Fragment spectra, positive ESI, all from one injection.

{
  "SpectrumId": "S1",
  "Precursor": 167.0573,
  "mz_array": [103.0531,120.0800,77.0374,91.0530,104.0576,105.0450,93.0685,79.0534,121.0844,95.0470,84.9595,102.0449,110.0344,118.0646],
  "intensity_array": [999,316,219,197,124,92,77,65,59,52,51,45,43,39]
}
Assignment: The ion is C6H7N4O2+. Some main peaks are unassigned, so the spectrum may be mixed. It comes off at 28 s.

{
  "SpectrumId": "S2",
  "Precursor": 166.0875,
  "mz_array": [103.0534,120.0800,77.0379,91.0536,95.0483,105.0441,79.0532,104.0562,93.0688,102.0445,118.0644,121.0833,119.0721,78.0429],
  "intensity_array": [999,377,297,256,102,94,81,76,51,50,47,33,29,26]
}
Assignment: [M+H]+ of C9H11NO2; best candidate, uncertain: Phenylalanine, NC(Cc1ccccc1)C(=O)O. Confidence 0.67. It comes off at 30 s.
Peak formulas, by exact mass: m/z 77.0379 C6H5+ (loss of C3H7NO2) | m/z 79.0532 C6H7+ (loss of C3H5NO2) | m/z 91.0536 C7H7+ (loss of C2H5NO2) | m/z 93.0688 C7H9+ (loss of C2H3NO2) | m/z 95.0483 C6H7O+ (loss of C3H5NO) | m/z 103.0534 C8H7+ (loss of CH5NO2) | m/z 118.0644 C8H8N+ (loss of CH4O2) | m/z 120.0800 C8H10N+ (loss of CH2O2)
Chance of each structure for C9H11NO2 [M+H]+: 0.67 Phenylalanine, NC(Cc1ccccc1)C(=O)O | 0.33 something else

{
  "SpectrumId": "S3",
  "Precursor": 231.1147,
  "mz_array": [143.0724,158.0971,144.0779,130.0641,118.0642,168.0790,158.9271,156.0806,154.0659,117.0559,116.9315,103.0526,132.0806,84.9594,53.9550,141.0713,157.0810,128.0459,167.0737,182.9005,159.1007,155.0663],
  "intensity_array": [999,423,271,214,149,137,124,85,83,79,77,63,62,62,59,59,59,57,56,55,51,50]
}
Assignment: [M+H]+ of C13H14N2O2; best candidate, uncertain: Tetrahydroharman-3-carboxylic acid, CC1NC(C(=O)O)Cc2c1[nH]c1ccccc21. Likely class: Harmala alkaloids. This scan alone may not settle the call. Confidence 0.62. It comes off at 116 s.
Peak formulas, by exact mass: m/z 103.0526 C8H7+ (loss of C5H8N2O2) | m/z 118.0642 C8H8N+ (loss of C5H7NO2) | m/z 130.0641 C9H8N+ (loss of C4H7NO2) | m/z 132.0806 C9H10N+ (loss of C4H5NO2) | m/z 154.0659 C11H8N+ (loss of C2H7NO2) | m/z 156.0806 C11H10N+ (loss of C2H5NO2) | m/z 158.0971 C11H12N+ (loss of C2H3NO2) | m/z 168.0790 C12H10N+ (loss of CH5NO2)
Chance of each structure for C13H14N2O2 [M+H]+: 0.62 Tetrahydroharman-3-carboxylic acid, CC1NC(C(=O)O)Cc2c1[nH]c1ccccc21 | 0.03 CC1c2c([nH]c3ccccc23)CNC1C(=O)O | 0.35 something else

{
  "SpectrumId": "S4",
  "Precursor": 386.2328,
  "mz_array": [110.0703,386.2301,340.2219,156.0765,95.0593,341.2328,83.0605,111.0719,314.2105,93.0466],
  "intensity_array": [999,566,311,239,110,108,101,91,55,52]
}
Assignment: Ion formula probably C18H32N3O6+. Confidence 0.89. It comes off at 119 s.
Peak formulas, by exact mass: m/z 83.0605 C4H7N2+ | m/z 95.0593 C5H7N2+ | m/z 110.0703 C5H8N3+ | m/z 156.0765 C6H10N3O2+ | m/z 340.2219 C17H30N3O4+ (loss of CH2O2) | m/z 386.2301 precursor

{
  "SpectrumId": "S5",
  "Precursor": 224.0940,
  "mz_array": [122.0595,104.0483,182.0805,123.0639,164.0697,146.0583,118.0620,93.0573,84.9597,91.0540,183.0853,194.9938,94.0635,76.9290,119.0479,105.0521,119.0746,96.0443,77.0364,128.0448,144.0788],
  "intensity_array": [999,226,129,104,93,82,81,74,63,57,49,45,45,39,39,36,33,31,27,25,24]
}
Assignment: Ion formula probably C11H14NO4+. This scan alone may not settle the call. Confidence 0.73. It comes off at 156 s.
Peak formulas, by exact mass: m/z 91.0540 C7H7+ (loss of C4H7NO4) | m/z 94.0635 C6H8N+ (loss of C5H6O4) | m/z 104.0483 C7H6N+ (loss of C4H8O4) | m/z 122.0595 C7H8NO+ (loss of C4H6O3) | m/z 146.0583 C9H8NO+ (loss of C2H6O3) | m/z 164.0697 C9H10NO2+ (loss of C2H4O2) | m/z 182.0805 C9H12NO3+ (loss of C2H2O)

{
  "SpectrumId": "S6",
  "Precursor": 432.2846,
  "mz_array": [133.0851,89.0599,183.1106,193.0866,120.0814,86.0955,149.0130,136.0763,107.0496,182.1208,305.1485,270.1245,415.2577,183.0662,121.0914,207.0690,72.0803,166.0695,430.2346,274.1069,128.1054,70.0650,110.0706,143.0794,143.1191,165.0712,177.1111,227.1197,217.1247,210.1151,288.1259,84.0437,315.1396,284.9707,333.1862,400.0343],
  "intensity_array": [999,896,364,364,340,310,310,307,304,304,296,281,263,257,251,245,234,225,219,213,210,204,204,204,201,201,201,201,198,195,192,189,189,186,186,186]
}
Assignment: The ion is C18H42NO10+. This scan alone may not settle the call. It comes off at 181 s.

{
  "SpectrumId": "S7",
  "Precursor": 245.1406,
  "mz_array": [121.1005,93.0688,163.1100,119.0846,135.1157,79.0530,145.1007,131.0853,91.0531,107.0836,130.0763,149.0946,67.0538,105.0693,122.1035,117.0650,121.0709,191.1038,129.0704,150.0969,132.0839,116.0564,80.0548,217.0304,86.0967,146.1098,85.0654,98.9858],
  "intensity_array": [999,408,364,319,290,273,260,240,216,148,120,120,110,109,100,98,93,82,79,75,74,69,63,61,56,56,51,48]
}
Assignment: Ion C12H21O5+, likely [M+H]+ of C12H20O5; structure open. Confidence 0.86. It comes off at 181 s.
Peak formulas, by exact mass: m/z 67.0538 C5H7+ (loss of C7H14O5) | m/z 79.0530 C6H7+ (loss of C6H14O5) | m/z 85.0654 C5H9O+ (loss of C7H12O4) | m/z 91.0531 C7H7+ (loss of C5H14O5) | m/z 93.0688 C7H9+ (loss of C5H12O5) | m/z 105.0693 C8H9+ (loss of C4H12O5) | m/z 107.0836 C8H11+ (loss of C4H10O5) | m/z 119.0846 C9H11+ (loss of C3H10O5) | m/z 121.1005 C9H13+ (loss of C3H8O5) | m/z 129.0704 C10H9+ (loss of C2H12O5) | m/z 131.0853 C10H11+ (loss of C2H10O5) | m/z 135.1157 C10H15+ (loss of C2H6O5) | m/z 145.1007 C11H13+ (loss of CH8O5) | m/z 149.0946 C10H13O+ (loss of C2H8O4) | m/z 163.1100 C11H15O+ (loss of CH6O4) | m/z 191.1038 C12H15O2+ (loss of 3 H2O)

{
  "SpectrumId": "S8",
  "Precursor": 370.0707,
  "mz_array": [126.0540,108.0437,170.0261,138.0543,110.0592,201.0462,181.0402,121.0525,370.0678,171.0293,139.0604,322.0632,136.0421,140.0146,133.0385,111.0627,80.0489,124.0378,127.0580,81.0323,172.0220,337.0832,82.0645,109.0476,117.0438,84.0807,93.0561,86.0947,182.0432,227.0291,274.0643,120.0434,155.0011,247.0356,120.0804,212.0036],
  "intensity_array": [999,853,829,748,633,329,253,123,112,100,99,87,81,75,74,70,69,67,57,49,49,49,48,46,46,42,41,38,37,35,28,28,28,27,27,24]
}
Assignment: Ion C15H14F2N3O4S+, likely [M+H]+ of C15H13F2N3O4S; structure open. Likely class: Benzimidazoles. This scan alone may not settle the call. Confidence 0.85. It comes off at 183 s.
Peak formulas, by exact mass: m/z 82.0645 C5H8N+ | m/z 84.0807 C5H10N+ | m/z 124.0378 C6H6NO2+ | m/z 136.0421 C4H10NO2S+ | m/z 370.0678 precursor
Chance of each structure for C15H13F2N3O4S [M+H]+: 0.29 COc1c(CS(=O)c2nc3ccc(OC(F)F)cc3[nH]2)[nH]ccc1=O | 0.03 COc1c(CSc2nc3cc(O)c(OC(F)F)cc3[nH]2)[nH]ccc1=O (in silico) | 0.68 something else

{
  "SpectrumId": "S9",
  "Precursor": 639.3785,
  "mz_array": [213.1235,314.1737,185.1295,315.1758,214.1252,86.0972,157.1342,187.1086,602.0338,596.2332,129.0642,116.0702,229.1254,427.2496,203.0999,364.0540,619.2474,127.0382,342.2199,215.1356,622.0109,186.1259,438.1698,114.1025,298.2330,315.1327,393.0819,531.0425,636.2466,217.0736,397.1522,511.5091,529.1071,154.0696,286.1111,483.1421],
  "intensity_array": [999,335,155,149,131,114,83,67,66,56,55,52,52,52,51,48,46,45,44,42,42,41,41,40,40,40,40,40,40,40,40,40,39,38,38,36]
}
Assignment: Ion C30H51N6O9+, likely [M+H]+ of C30H50N6O9; structure open. Likely class: Polypeptides. This scan alone may not settle the call. Confidence 0.75. It comes off at 185 s.
Peak formulas, by exact mass: m/z 86.0972 C5H12N+ | m/z 114.1025 C5H12N3+ | m/z 116.0702 C5H10NO2+ | m/z 127.0382 C6H7O3+ | m/z 129.0642 C5H9N2O2+ | m/z 157.1342 C8H17N2O+ | m/z 186.1259 C13H16N+ | m/z 213.1235 C10H17N2O3+ | m/z 298.2330 C17H32NO3+ | m/z 314.1737 C19H24NO3+ | m/z 438.1698 C21H28NO9+

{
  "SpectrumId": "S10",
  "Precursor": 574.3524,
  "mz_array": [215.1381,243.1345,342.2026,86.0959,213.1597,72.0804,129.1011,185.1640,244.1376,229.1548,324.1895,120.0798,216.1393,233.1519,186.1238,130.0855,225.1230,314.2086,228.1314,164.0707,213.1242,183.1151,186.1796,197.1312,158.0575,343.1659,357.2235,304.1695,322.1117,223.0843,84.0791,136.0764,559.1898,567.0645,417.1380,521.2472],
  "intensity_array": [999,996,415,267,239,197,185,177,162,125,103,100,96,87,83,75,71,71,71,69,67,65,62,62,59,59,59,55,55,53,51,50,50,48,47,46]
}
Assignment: Ion C26H48N5O9+, likely [M+H]+ of C26H47N5O9; structure open. This scan alone may not settle the call. Confidence 0.83. It comes off at 189 s.
Peak formulas, by exact mass: m/z 72.0804 C4H10N+ | m/z 84.0791 C5H10N+ | m/z 86.0959 C5H12N+ | m/z 120.0798 C8H10N+ | m/z 129.1011 C6H13N2O+ | m/z 130.0855 C6H12NO2+ | m/z 136.0764 C8H10NO+ | m/z 164.0707 C9H10NO2+ | m/z 183.1151 C14H15+ | m/z 185.1640 C10H21N2O+ | m/z 186.1238 C8H16N3O2+ | m/z 197.1312 C15H17+ | m/z 213.1597 C11H21N2O2+ | m/z 215.1381 C10H19N2O3+ | m/z 223.0843 C14H11N2O+ | m/z 225.1230 C11H17N2O3+ | m/z 233.1519 C15H21O2+ | m/z 304.1695 C21H22NO+ | m/z 322.1117 C12H20NO9+ | m/z 342.2026 C16H28N3O5+ | m/z 343.1659 C12H27N2O9+

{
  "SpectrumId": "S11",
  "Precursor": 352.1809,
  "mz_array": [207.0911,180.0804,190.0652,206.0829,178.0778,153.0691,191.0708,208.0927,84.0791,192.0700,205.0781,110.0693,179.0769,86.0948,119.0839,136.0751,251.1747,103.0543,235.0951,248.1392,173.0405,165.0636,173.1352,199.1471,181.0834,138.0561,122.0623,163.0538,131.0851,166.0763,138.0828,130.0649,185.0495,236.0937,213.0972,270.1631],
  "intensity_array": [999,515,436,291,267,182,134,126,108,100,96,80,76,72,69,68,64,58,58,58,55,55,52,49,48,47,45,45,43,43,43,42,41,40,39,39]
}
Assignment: [M+H]+ of C19H21N5O2; a weak lead is CC(C)C(NCc1ccc(-c2ccccc2-c2nn[nH]n2)cc1)C(=O)O or something close to it. Confidence 0.51. It comes off at 191 s.
Peak formulas, by exact mass: m/z 84.0791 C5H10N+ | m/z 86.0948 C5H12N+ | m/z 103.0543 C8H7+ | m/z 110.0693 C5H8N3+ | m/z 119.0839 C9H11+ | m/z 130.0649 C9H8N+ | m/z 131.0851 C10H11+ | m/z 136.0751 C8H10NO+ | m/z 153.0691 C12H9+ (loss of C7H13N5O2) | m/z 163.0538 C13H7+ (loss of C6H15N5O2) | m/z 180.0804 C13H10N+ (loss of C6H12N4O2) | m/z 190.0652 C14H8N+ (loss of C5H14N4O2) | m/z 199.1471 C15H19+ (loss of C4H3N5O2) | m/z 207.0911 C14H11N2+ (loss of C5H11N3O2) | m/z 235.0951 C14H11N4+ (loss of C5H11NO2)
Chance of each structure for C19H21N5O2 [M+H]+: 0.35 CC(C)C(NCc1ccc(-c2ccccc2-c2nn[nH]n2)cc1)C(=O)O | 0.65 something else

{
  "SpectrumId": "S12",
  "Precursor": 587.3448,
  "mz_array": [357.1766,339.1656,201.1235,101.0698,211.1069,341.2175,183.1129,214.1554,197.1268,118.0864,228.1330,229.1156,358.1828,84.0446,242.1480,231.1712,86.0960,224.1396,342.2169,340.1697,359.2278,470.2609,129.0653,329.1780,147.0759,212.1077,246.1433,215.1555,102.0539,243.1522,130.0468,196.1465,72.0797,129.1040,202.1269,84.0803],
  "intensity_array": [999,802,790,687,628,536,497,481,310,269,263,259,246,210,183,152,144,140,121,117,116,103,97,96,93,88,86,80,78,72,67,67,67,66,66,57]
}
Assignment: Ion C26H47N6O9+, likely [M+H]+ of C26H46N6O9; structure open. Likely class: Carboxylic acids and derivatives. This scan alone may not settle the call. Confidence 0.89. It comes off at 191 s.
Peak formulas, by exact mass: m/z 72.0797 C4H10N+ | m/z 84.0446 C4H6NO+ | m/z 84.0803 C5H10N+ | m/z 86.0960 C5H12N+ | m/z 101.0698 C4H9N2O+ | m/z 102.0539 C4H8NO2+ | m/z 118.0864 C5H12NO2+ | m/z 129.0653 C5H9N2O2+ | m/z 147.0759 C5H11N2O3+ | m/z 183.1129 C9H15N2O2+ | m/z 197.1268 C10H17N2O2+ | m/z 201.1235 C9H17N2O3+ | m/z 211.1069 C10H15N2O3+ | m/z 215.1555 C14H19N2+ | m/z 228.1330 C10H18N3O3+ | m/z 242.1480 C11H20N3O3+ | m/z 246.1433 C10H20N3O4+ | m/z 357.1766 C15H25N4O6+ | m/z 470.2609 C21H36N5O7+ (loss of C5H11NO2)

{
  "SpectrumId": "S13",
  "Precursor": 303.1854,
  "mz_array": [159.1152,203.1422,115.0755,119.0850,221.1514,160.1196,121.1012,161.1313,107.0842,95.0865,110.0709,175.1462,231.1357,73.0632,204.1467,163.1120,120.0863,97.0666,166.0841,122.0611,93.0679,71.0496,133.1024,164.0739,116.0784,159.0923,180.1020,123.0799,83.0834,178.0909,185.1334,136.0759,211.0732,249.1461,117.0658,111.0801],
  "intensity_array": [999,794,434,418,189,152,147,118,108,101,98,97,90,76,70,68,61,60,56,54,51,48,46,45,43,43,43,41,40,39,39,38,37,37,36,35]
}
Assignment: Ion C15H27O6+, likely [M+H]+ of C15H26O6; structure open. Confidence 0.73. It comes off at 196 s.
Peak formulas, by exact mass: m/z 71.0496 C4H7O+ | m/z 73.0632 C4H9O+ | m/z 83.0834 C6H11+ | m/z 93.0679 C7H9+ | m/z 95.0865 C7H11+ | m/z 107.0842 C8H11+ (loss of C7H16O6) | m/z 115.0755 C6H11O2+ (loss of C9H16O4) | m/z 119.0850 C9H11+ (loss of C6H16O6) | m/z 121.1012 C9H13+ (loss of C6H14O6) | m/z 123.0799 C8H11O+ (loss of C7H16O5) | m/z 159.1152 C12H15+ (loss of C3H12O6) | m/z 161.1313 C12H17+ (loss of C3H10O6) | m/z 163.1120 C11H15O+ (loss of C4H12O5) | m/z 175.1462 C13H19+ (loss of C2H8O6) | m/z 203.1422 C14H19O+ (loss of CH8O5) | m/z 221.1514 C14H21O2+ (loss of CH6O4) | m/z 231.1357 C15H19O2+ (loss of H8O4)

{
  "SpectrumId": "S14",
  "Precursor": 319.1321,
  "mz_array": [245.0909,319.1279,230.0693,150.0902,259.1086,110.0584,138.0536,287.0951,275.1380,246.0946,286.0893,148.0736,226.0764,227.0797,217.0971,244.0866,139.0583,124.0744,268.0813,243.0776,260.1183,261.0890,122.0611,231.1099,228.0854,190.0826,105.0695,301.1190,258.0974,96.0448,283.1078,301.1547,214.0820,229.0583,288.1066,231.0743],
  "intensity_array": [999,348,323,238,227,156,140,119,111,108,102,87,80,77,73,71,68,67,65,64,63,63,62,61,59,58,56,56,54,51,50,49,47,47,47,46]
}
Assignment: Ion formula probably C16H19N2O5+. The call may need more than this one scan. Confidence 0.55. It comes off at 203 s.
Peak formulas, by exact mass: m/z 96.0448 C5H6NO+ | m/z 105.0695 C8H9+ | m/z 110.0584 C6H8NO+ | m/z 122.0611 C7H8NO+ (loss of C9H11NO4) | m/z 124.0744 C7H10NO+ (loss of C9H9NO4) | m/z 138.0536 C7H8NO2+ (loss of C9H11NO3) | m/z 148.0736 C9H10NO+ (loss of C7H9NO4) | m/z 150.0902 C9H12NO+ (loss of C7H7NO4) | m/z 217.0971 C12H13N2O2+ (loss of C4H6O3) | m/z 227.0797 C13H11N2O2+ (loss of C3H8O3) | m/z 228.0854 C10H14NO5+ (loss of C6H5N) | m/z 229.0583 C12H9N2O3+ (loss of C4H10O2) | m/z 231.1099 C13H15N2O2+ (loss of C3H4O3) | m/z 243.0776 C13H11N2O3+ (loss of C3H8O2) | m/z 245.0909 C13H13N2O3+ (loss of C3H6O2) | m/z 259.1086 C14H15N2O3+ (loss of C2H4O2) | m/z 275.1380 C15H19N2O3+ (loss of CO2) | m/z 283.1078 C16H15N2O3+ (loss of 2 H2O) | m/z 301.1190 C16H17N2O4+ (loss of H2O) | m/z 319.1279 precursor

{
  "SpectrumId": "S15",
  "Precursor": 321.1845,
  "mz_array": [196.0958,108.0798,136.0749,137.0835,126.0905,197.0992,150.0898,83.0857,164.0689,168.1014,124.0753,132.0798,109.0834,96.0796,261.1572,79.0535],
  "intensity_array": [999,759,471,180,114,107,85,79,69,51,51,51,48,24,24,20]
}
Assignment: Ion formula probably C17H25N2O4+. The call may need more than this one scan. Confidence 0.51. It comes off at 209 s.
Peak formulas, by exact mass: m/z 83.0857 C6H11+ | m/z 108.0798 C7H10N+ | m/z 124.0753 C7H10NO+ (loss of C10H15NO3) | m/z 126.0905 C7H12NO+ (loss of C10H13NO3) | m/z 132.0798 C9H10N+ (loss of C8H15NO4) | m/z 136.0749 C8H10NO+ (loss of C9H15NO3) | m/z 150.0898 C9H12NO+ (loss of C8H13NO3) | m/z 164.0689 C9H10NO2+ (loss of C8H15NO2) | m/z 168.1014 C9H14NO2+ (loss of C8H11NO2) | m/z 196.0958 C10H14NO3+ (loss of C7H11NO)

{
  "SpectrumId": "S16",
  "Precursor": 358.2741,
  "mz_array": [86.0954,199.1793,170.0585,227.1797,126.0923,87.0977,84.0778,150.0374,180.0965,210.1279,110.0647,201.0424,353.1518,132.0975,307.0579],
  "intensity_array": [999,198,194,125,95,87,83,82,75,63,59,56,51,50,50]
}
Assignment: Ion C18H36N3O4+, likely [M+H]+ of C18H35N3O4; structure open. Confidence 0.93. It comes off at 215 s.
Peak formulas, by exact mass: m/z 86.0954 C5H12N+ | m/z 126.0923 C7H12NO+ | m/z 170.0585 C11H8NO+ (loss of C7H28N2O3) | m/z 180.0965 C5H14N3O4+ (loss of C13H22) | m/z 199.1793 C11H23N2O+ (loss of C7H13NO3) | m/z 227.1797 C17H23+ (loss of CH13N3O4)
Chance of each structure for C18H35N3O4 [M+H]+: 0.15 Leu-leu-leu, CC(C)CC(N)C(=O)NC(CC(C)C)C(=O)NC(CC(C)C)C(=O)O | 0.04 Ile-Ile-Ile, CCC(C)C(N)C(=O)NC(C(=O)NC(C(=O)O)C(C)CC)C(C)CC | 0.81 something else

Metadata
Organism or sample type: Homo sapiens
Mass spectrometer: maXis
Preparation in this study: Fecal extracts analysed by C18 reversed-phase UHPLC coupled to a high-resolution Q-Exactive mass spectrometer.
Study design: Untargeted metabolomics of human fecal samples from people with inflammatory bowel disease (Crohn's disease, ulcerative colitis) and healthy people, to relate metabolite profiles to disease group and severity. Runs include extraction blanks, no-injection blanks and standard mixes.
Clinical group: ulcerative colitis
Material: feces
Title: IBD Severity Part 2 Human Samples
